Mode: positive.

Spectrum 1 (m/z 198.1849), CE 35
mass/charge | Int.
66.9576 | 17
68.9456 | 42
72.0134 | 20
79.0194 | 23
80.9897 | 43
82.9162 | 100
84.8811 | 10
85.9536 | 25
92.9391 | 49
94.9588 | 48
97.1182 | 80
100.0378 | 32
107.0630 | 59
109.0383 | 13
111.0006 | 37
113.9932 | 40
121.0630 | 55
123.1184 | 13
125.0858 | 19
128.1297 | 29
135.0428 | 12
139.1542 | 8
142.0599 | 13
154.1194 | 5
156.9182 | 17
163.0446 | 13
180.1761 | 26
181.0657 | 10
Ion formula probably C12H24NO+. Some main peaks are unassigned, so the spectrum may be mixed. It comes off at 52.0 min.

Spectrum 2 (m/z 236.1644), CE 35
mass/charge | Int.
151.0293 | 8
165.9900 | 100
Ion formula probably C14H22NO2+. Some main peaks are unassigned, so the spectrum may be mixed. It comes off at 52.1 min.

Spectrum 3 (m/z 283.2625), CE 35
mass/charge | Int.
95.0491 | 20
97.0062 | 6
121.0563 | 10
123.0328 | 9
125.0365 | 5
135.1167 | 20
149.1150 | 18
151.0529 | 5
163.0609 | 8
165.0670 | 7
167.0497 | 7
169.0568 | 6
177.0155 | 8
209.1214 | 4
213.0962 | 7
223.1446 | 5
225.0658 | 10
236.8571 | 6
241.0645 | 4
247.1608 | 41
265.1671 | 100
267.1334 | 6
No confident match or formula. It comes off at 52.2 min.

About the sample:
MS platform: LTQ-FT (Thermo Fisher Scientific)
This injection: a blank or control run
Dataset: LC-MS analysis of parsley
